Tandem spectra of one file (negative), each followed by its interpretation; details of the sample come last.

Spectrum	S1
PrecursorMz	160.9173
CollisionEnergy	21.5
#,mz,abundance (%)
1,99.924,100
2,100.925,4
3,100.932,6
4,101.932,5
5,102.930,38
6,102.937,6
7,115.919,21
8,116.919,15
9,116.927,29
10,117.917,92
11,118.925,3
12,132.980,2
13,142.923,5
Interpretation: Reads as inorganic or metal-containing ion. (p = 0.80) The spectrum may be mixed. RT = 18.5 min

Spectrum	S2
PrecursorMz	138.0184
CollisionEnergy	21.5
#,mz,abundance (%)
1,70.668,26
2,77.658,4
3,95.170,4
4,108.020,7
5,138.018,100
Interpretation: Reads as inorganic or metal-containing ion. A better scan would help confirm this. (p = 0.78). RT = 18.5 min

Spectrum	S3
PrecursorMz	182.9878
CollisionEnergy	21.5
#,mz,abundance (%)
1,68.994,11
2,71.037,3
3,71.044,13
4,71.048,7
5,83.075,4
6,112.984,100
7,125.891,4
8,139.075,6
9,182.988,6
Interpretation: Reads as inorganic or metal-containing ion. A better scan would help confirm this. (p = 0.78). RT = 18.5 min

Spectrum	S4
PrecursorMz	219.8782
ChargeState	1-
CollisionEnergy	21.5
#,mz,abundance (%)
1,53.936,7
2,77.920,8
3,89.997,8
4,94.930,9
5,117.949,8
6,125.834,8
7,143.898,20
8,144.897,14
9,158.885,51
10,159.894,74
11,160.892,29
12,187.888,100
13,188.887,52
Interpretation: Reads as inorganic or metal-containing ion. (p = 0.80). RT = 18.6 min

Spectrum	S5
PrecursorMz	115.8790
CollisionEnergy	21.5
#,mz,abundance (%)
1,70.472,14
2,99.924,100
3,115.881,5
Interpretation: Reads as inorganic or metal-containing ion. A better scan would help confirm this. (p = 0.78) The spectrum may be mixed. RT = 18.6 min

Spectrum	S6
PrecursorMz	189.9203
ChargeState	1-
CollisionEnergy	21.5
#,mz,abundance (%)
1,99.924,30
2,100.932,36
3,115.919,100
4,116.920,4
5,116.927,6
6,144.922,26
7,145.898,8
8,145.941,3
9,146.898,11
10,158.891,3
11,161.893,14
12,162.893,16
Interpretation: Reads as inorganic or metal-containing ion. (p = 0.80). RT = 18.6 min

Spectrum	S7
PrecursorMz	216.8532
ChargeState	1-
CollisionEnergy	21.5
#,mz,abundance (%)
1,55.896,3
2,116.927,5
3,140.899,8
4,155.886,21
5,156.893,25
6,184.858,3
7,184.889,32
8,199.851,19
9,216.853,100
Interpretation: Reads as inorganic or metal-containing ion. (p = 0.80) The spectrum may be mixed. RT = 18.6 min

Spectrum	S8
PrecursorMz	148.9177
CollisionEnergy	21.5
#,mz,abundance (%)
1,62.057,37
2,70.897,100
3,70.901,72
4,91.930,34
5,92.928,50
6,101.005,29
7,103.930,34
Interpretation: Reads as inorganic or metal-containing ion. (p = 0.80). RT = 18.6 min

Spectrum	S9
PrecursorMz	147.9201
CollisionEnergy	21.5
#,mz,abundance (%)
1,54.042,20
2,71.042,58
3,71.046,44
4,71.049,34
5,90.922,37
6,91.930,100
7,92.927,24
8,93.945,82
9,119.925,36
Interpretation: Reads as inorganic or metal-containing ion. (p = 0.80). RT = 18.6 min

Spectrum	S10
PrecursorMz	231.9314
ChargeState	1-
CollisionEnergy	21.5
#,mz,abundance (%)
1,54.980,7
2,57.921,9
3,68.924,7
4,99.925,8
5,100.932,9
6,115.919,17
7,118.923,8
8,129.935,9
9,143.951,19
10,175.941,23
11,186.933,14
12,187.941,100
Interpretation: Reads as inorganic or metal-containing ion. (p = 0.80). RT = 18.6 min

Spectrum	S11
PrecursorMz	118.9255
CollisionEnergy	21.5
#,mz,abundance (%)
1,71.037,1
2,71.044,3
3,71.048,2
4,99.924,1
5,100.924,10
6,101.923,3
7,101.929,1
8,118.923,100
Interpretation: Reads as inorganic or metal-containing ion. (p = 0.80). RT = 18.6 min

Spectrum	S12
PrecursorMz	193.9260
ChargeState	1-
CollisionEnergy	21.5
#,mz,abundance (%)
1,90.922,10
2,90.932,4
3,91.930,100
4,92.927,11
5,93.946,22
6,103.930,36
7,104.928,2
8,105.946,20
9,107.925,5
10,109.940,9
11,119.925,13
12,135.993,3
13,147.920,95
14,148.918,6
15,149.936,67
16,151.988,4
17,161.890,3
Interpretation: Reads as inorganic or metal-containing ion. (p = 0.80). RT = 18.6 min

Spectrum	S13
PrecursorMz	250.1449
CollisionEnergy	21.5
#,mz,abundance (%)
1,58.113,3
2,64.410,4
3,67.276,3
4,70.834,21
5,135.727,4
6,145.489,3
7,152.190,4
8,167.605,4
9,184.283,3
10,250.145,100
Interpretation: Reads as inorganic or metal-containing ion. A better scan would help confirm this. (p = 0.78). RT = 18.6 min

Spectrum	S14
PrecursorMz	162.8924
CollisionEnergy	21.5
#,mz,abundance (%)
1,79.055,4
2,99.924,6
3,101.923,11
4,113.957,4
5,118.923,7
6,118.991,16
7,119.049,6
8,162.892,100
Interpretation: Reads as inorganic or metal-containing ion. A better scan would help confirm this. (p = 0.78). RT = 18.7 min

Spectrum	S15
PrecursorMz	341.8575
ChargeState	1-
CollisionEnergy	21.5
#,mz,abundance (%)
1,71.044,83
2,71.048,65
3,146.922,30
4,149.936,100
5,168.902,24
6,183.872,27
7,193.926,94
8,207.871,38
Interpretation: Reads as inorganic or metal-containing ion. (p = 0.80). RT = 18.7 min

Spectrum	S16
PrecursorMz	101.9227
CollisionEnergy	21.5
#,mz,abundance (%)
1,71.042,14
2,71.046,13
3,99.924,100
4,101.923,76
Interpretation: Reads as inorganic or metal-containing ion. A better scan would help confirm this. (p = 0.78) The spectrum may be mixed. RT = 18.7 min

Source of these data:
Sample origin: Solanum lycopersicum
Acquired on: Thermo Q Exactive Plus Orbitrap
Preparation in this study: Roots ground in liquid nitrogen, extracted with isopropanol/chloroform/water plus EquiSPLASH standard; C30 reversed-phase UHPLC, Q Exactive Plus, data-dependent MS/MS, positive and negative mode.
Strain: Moneymaker
Method: C30 reversed phase, negative mode
Extract: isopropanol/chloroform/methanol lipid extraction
Material: roots
Treatment: control (no waterlogging)
Dataset: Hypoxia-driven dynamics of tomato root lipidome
